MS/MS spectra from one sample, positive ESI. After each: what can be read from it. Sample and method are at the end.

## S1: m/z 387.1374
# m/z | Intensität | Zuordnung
178.0319 | 999 | C9H8NOS+
310.0891 | 205 | C18H16NO2S+
193.0428 | 180 | C9H9N2OS+
195.0584 | 132 | C9H11N2OS+
179.0353 | 118 | 
150.0371 | 111 | C8H8NS+
100.0760 | 74 | C5H10NO+
311.0922 | 51 | 
179.0628 | 49 | 
220.0965 | 40 | C12H14NO3+
137.0596 | 37 | 
180.0268 | 36 | 
370.1100 | 34 | 
387.1359 | 34 | C20H23N2O4S+ precursor
What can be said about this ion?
Tentatively COc1ccc(C2Sc3ccccc3N(CCN)C(=O)C2OC(C)=O)cc1 (C20H22N2O4S, [M+H]+). Class: Benzothiazepines. Elutes at 3.3 min.
Candidates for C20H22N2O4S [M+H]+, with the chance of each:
COc1ccc(C2Sc3ccccc3N(CCN)C(=O)C2OC(C)=O)cc1: 67%
something else: 33%

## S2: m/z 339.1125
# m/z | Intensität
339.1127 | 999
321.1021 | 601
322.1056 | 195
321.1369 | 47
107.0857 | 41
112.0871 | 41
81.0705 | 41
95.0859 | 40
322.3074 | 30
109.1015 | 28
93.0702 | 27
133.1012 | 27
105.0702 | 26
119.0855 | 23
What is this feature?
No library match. No formula scored well. Losses from the precursor: H2O to 321.1021. Low-mass fragments fit 107.0857 C8H11+, 95.0859 C7H11+, 81.0705 C6H9+. Elutes at 3.3 min.

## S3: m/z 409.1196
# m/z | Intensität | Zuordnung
409.1192 | 999 | C20H22N2NaO4S+ precursor
201.0656 | 262 | C11H9N2O2+
349.0980 | 235 | C18H18N2NaO2S+
193.0459 | 191 | 
243.1131 | 116 | 
245.0554 | 93 | 
246.0837 | 85 | C13H14N2OS+•
267.0918 | 81 | 
310.0881 | 74 | 
350.1007 | 64 | 
95.0860 | 62 | C7H11+
100.0771 | 59 | 
93.0703 | 50 | C7H9+
107.0859 | 44 | C8H11+
Annotation?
Tentatively COc1ccc(C2Sc3ccccc3N(CCN)C(=O)C2OC(C)=O)cc1 (C20H22N2O4S, [M+Na]+). Class: Benzothiazepines. This ion alone may not settle the call. Elutes at 3.3 min.

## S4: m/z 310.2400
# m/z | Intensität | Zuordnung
310.2381 | 999 | C18H32NO3+ precursor
292.2267 | 491 | C18H30NO2+
95.0860 | 163 | C7H11+
159.1167 | 147 | 
107.0858 | 146 | C8H11+
275.2049 | 123 | 
156.0766 | 117 | 
81.0704 | 117 | C6H9+
93.0713 | 115 | 
121.1013 | 115 | 
293.2359 | 112 | C18H31NO2+•
109.1027 | 109 | 
133.1028 | 107 | 
85.0289 | 107 | C4H5O2+
What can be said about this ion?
C18H32NO3+; most likely C18H31NO3 as [M+H]+. No structure assigned. Elutes at 3.3 min.

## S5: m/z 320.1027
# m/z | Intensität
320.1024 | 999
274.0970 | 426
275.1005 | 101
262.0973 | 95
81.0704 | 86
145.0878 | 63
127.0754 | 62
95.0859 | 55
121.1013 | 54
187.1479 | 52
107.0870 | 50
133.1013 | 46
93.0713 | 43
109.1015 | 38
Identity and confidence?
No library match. No formula scored well. Losses from the precursor: CH2O2 to 274.0970. Low-mass fragments fit 109.1015 C8H13+, 95.0859 C7H11+, 81.0704 C6H9+. Elutes at 3.3 min.

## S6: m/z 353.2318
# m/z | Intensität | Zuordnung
225.0545 | 999 | 
211.1444 | 454 | 
116.0708 | 431 | 
133.1012 | 282 | 
93.0703 | 223 | C7H9+
95.0860 | 214 | C7H11+
296.0736 | 211 | 
107.0858 | 209 | C8H11+
143.0837 | 208 | 
119.0857 | 204 | C9H11+
317.2101 | 194 | C20H29O3+
99.0445 | 191 | C5H7O2+
147.1168 | 187 | 
121.1014 | 176 | 
Which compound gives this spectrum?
Best ion formula, uncertain: C20H33O5+. Elutes at 3.3 min.

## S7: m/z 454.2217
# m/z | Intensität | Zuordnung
233.1324 | 999 | C18H17+ (piece *CCC=C1c2ccccc2CCc2ccccc21)
91.0547 | 526 | C7H7+ benzyl/tropylium
278.1901 | 515 | C20H24N+
117.0701 | 399 | C9H9+
105.0702 | 365 | C8H9+
454.2216 | 283 | C26H32NO6+ precursor
234.1356 | 226 | 
191.0855 | 192 | C15H11+
279.1936 | 128 | 
155.0854 | 121 | C12H11+
218.1085 | 74 | 
205.1011 | 71 | C16H13+ (piece *C=C1c2ccccc2CCc2ccccc21)
413.2678 | 51 | 
85.0289 | 51 | C4H5O2+
Annotation?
[M+H]+ of C26H31NO6, probably C[N+](C)(CCC=C1c2ccccc2CCc2ccccc21)C1OC(C(=O)[O-])C(O)C(O)C1O. Elutes at 3.3 min.
Candidates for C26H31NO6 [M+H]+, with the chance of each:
C[N+](C)(CCC=C1c2ccccc2CCc2ccccc21)C1OC(C(=O)[O-])C(O)C(O)C1O: 76%
something else: 24%

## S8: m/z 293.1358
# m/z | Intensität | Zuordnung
277.1843 | 999 | 
274.2161 | 866 | 
231.1742 | 491 | 
95.0860 | 454 | C7H11+
135.0803 | 451 | C9H11O+
107.0858 | 441 | C8H11+
81.0705 | 428 | C6H9+
277.2204 | 426 | 
93.0703 | 416 | C7H9+
121.1014 | 400 | 
109.1027 | 362 | 
151.1118 | 362 | C10H15O+
133.1012 | 358 | 
105.0702 | 323 | C8H9+
What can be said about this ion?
Best ion formula, uncertain: C16H21O5+. The call may need more than this one scan. Elutes at 3.3 min.

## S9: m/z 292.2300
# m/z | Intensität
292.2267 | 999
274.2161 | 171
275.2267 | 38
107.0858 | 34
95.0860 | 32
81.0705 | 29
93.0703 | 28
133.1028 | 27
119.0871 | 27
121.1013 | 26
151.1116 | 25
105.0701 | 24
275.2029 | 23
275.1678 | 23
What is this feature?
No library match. No formula scored well. Low-mass fragments fit 81.0705 C6H9+. Elutes at 3.3 min.

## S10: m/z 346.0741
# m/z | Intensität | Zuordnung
164.0163 | 999 | C8H6NOS+
210.0218 | 499 | C9H8NO3S+
194.0269 | 391 | C9H8NO2S+
136.0215 | 273 | C7H6NS+
192.0112 | 247 | C9H6NO2S+
282.0581 | 122 | C16H12NO2S+
107.0494 | 105 | C7H7O+
184.0425 | 99 | C8H10NO2S+
165.0200 | 95 | 
254.0629 | 86 | C15H12NOS+
138.0371 | 73 | C7H8NS+
211.0251 | 68 | 
135.0440 | 58 | C8H7O2+
95.0859 | 51 | C7H11+
Best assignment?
Tentatively O=C(O)CN1C(=O)C(O)C(c2ccc(O)cc2)Sc2ccccc21 (C17H15NO5S, [M+H]+). Class: Benzothiazepines. Elutes at 3.3 min.
Candidates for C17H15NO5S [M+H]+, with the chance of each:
O=C(O)CN1C(=O)C(O)C(c2ccc(O)cc2)Sc2ccccc21: 66%
something else: 34%

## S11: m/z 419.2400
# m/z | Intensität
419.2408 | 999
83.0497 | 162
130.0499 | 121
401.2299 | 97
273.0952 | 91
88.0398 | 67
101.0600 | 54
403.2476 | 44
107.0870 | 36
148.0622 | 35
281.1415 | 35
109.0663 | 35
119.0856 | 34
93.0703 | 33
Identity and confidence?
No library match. No formula scored well. Losses from the precursor: H2O to 401.2299. Low-mass fragments fit 130.0499 C5H8NO3+, 119.0856 C9H11+, 93.0703 C7H9+, 88.0398 C3H6NO2+, 83.0497 C5H7O+. Elutes at 3.3 min.

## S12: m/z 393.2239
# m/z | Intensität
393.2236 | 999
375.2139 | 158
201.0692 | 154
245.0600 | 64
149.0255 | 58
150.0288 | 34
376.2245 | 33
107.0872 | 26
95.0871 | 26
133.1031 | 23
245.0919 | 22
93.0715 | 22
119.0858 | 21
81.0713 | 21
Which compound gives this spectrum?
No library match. No formula scored well. Losses from the precursor: H2O to 375.2139. Low-mass fragments fit 119.0858 C9H11+. Elutes at 3.3 min.

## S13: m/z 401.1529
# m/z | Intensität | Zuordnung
178.0319 | 999 | C9H8NOS+
179.0352 | 113 | 
310.0891 | 106 | C18H16NO2S+
401.1523 | 106 | C21H25N2O4S+ precursor
150.0371 | 84 | C8H8NS+
207.0585 | 61 | C10H11N2OS+
209.0740 | 41 | C10H13N2OS+
137.0596 | 39 | 
312.1060 | 38 | 
370.1103 | 38 | 
180.0272 | 32 | 
311.0923 | 27 | 
191.0398 | 22 | 
Identity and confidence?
[M+H]+ of C21H24N2O4S, probably N-Desmethyl Diltiazem, CNCCN1C(=O)C(OC(C)=O)C(c2ccc(OC)cc2)Sc2ccccc21. Class: Benzothiazepines. Elutes at 3.4 min.
Candidates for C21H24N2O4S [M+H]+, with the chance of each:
N-Desmethyl Diltiazem, CNCCN1C(=O)C(OC(C)=O)C(c2ccc(OC)cc2)Sc2ccccc21: 75%
something else: 25%

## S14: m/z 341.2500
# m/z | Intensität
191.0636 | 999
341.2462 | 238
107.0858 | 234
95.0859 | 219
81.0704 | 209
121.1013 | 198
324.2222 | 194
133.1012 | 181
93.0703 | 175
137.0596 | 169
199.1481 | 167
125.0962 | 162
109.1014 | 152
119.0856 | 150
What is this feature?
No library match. No formula scored well. Low-mass fragments fit 119.0856 C9H11+, 109.1014 C8H13+, 107.0858 C8H11+, 95.0859 C7H11+, 93.0703 C7H9+, 81.0704 C6H9+. Elutes at 3.4 min.

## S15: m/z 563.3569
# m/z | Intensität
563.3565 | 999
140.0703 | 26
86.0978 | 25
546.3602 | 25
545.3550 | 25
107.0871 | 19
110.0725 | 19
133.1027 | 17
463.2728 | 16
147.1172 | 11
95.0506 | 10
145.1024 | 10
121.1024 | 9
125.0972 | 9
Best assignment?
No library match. No formula scored well. Low-mass fragments fit 125.0972 C8H13O+. Elutes at 3.4 min.

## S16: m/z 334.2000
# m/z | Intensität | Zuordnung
317.1775 | 999 | C19H25O4+
221.1534 | 883 | C14H21O2+
175.1480 | 599 | C13H19+
257.1760 | 599 | C14H25O4+
229.1254 | 442 | 
193.1586 | 412 | C13H21O+
271.1364 | 372 | 
203.1429 | 308 | C14H19O+
95.0859 | 275 | C7H11+
119.0856 | 264 | C9H11+
318.1800 | 264 | 
93.0703 | 241 | C7H9+
107.0858 | 211 | C8H11+
81.0704 | 211 | C6H9+
Identity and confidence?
Best ion formula, uncertain: C19H28NO4+. This ion alone may not settle the call. Elutes at 3.4 min.

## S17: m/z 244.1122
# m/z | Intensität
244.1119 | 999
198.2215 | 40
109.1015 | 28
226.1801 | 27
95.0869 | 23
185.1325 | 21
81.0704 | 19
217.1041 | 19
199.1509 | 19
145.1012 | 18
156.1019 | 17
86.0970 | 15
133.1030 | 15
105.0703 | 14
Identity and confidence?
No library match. No formula scored well. Low-mass fragments fit 109.1015 C8H13+, 105.0703 C8H9+, 86.0970 C5H12N+, 81.0704 C6H9+. Elutes at 3.4 min.

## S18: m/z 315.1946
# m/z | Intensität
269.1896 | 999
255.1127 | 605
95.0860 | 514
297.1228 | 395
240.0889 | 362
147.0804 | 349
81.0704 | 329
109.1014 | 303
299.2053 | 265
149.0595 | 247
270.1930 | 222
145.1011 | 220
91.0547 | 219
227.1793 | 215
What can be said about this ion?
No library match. No formula scored well. Losses from the precursor: CH2O2 to 269.1896. Low-mass fragments fit 109.1014 C8H13+, 95.0860 C7H11+, 91.0547 C7H7+, 81.0704 C6H9+. Elutes at 3.4 min.

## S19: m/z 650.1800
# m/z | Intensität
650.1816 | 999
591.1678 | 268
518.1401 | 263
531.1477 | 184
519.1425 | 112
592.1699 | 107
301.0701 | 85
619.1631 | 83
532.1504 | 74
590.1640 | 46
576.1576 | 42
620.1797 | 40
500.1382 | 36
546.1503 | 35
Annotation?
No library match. No formula scored well. Losses from the precursor: C2H4O2 to 590.1640, C5H8O4 to 518.1401. Elutes at 3.4 min.

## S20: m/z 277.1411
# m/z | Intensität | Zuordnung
277.1411 | 999 | C14H22NaO4+ precursor
93.0703 | 80 | C7H9+
81.0704 | 73 | C6H9+
95.0859 | 71 | C7H11+
119.0857 | 70 | C9H11+
149.0232 | 67 | 
105.0702 | 64 | C8H9+
133.1011 | 61 | 
107.0859 | 61 | C8H11+
99.0444 | 60 | C5H7O2+
131.0855 | 59 | C10H11+
121.1027 | 59 | 
191.1093 | 56 | 
231.1778 | 56 | 
Annotation?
C14H22NaO4+; most likely C14H22O4 as [M+Na]+. No structure assigned. Elutes at 3.4 min.

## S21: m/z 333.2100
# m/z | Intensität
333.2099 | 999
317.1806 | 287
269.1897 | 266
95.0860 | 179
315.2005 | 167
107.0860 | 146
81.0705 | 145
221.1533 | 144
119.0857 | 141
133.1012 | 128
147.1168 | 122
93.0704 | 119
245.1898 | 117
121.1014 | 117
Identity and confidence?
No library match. No formula scored well. Losses from the precursor: H2O to 315.2005. Low-mass fragments fit 119.0857 C9H11+, 107.0860 C8H11+, 95.0860 C7H11+, 93.0704 C7H9+, 81.0705 C6H9+. Elutes at 3.4 min.

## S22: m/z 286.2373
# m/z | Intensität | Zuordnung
158.1175 | 999 | C8H16NO2+
193.0495 | 589 | 
128.1434 | 346 | C8H18N+
140.1069 | 304 | C8H14NO+
181.0494 | 191 | 
95.0859 | 184 | C7H11+
286.2375 | 146 | C16H32NO3+ precursor
107.0494 | 135 | C7H7O+
159.1207 | 107 | 
121.0285 | 98 | 
270.2427 | 96 | 
97.1015 | 91 | C7H13+
210.2215 | 83 | C14H28N+
81.0705 | 78 | C6H9+
What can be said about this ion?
C16H32NO3+; most likely C16H31NO3 as [M+H]+. No structure assigned. Elutes at 3.4 min.

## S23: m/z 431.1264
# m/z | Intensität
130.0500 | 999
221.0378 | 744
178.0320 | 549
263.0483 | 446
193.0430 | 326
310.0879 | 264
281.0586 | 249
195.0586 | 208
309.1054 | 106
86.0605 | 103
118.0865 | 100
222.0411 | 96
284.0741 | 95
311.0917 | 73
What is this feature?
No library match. Ranked ion formulas (unconfirmed): C21H23N2O6S+ 0.54. If right, neutral C21H22N2O6S, [M+H]+. Assuming C21H23N2O6S+: assigned ions: 309.1054 C18H17N2OS+, 284.0741 C16H14NO2S+, 195.0586 C9H11N2OS+, 193.0430 C9H9N2OS+, 178.0320 C9H8NOS+, 130.0500 C5H8NO3+, 118.0865 C5H12NO2+, 86.0605 C4H8NO+. Elutes at 3.4 min.

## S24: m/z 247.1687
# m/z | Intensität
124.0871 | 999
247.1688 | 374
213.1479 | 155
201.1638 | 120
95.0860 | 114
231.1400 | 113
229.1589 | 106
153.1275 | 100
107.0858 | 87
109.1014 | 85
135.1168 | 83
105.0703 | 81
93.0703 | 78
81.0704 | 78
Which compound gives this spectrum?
The ion is C16H23O2+. Elutes at 3.5 min.

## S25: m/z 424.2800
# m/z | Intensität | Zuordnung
114.0664 | 999 | C4H8N3O+
424.2801 | 270 | C22H38N3O5+ precursor
293.2109 | 264 | C18H29O3+
123.0419 | 168 | C5H5N3O+•
311.2219 | 104 | C18H31O4+
81.0704 | 71 | C6H9+
294.2140 | 71 | 
148.0605 | 67 | C5H10NO4+
109.1015 | 65 | C8H13+
121.1027 | 61 | 
107.0860 | 59 | C8H11+
151.1115 | 59 | C10H15O+
110.0716 | 58 | C5H8N3+
93.0704 | 57 | C7H9+
Which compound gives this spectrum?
Best ion formula, uncertain: C22H38N3O5+. Elutes at 3.5 min.

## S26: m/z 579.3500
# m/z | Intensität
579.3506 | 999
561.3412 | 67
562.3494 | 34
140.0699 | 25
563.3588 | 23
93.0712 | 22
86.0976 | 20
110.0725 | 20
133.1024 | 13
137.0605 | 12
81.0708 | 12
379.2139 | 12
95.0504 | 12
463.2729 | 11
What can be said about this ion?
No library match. No formula scored well. Losses from the precursor: H2O to 561.3412. Low-mass fragments fit 95.0504 C6H7O+, 93.0712 C7H9+, 86.0976 C5H12N+, 81.0708 C6H9+. Elutes at 3.5 min.

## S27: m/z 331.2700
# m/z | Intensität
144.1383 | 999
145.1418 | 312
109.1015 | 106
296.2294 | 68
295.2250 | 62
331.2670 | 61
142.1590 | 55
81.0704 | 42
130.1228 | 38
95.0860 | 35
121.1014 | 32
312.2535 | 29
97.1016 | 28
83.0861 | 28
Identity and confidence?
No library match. No formula scored well. Low-mass fragments fit 142.1590 C9H20N+, 109.1015 C8H13+. Elutes at 3.5 min.

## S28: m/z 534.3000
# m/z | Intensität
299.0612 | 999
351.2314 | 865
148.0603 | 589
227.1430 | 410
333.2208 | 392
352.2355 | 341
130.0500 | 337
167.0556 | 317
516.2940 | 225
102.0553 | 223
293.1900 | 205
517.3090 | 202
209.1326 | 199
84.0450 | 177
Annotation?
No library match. No formula scored well. Low-mass fragments fit 130.0500 C5H8NO3+, 102.0553 C4H8NO2+, 84.0450 C4H6NO+. Elutes at 3.5 min.

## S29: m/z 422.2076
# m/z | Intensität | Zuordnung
257.1281 | 999 | C15H17N2O2+
258.1314 | 200 | 
300.1339 | 150 | C16H18N3O3+
114.0664 | 66 | C4H8N3O+
301.1372 | 33 | 
123.0417 | 28 | 
106.0654 | 27 | 
213.1386 | 25 | 
422.2100 | 22 | C24H28N3O4+ precursor
What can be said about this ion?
C24H28N3O4+; most likely C24H27N3O4 as [M+H]+. No structure assigned. Elutes at 3.5 min.
Candidates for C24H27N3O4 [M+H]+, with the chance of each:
CCOC(=O)C(C#N)=Cc1ccc(N(CC)CCOC(=O)Nc2ccccc2)cc1C: 13%
something else: 87%

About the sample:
Study organism: Homo sapiens
Instrument: Q Exactive
Preparation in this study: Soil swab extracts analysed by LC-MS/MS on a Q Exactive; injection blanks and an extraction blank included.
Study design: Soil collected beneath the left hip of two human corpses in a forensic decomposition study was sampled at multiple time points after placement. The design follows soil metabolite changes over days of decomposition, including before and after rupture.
Run details: material: soil beneath corpse left hip; time: 10 days since placement; treatment: corpse decomposition; setting: pine forest; health: post rupture
Study: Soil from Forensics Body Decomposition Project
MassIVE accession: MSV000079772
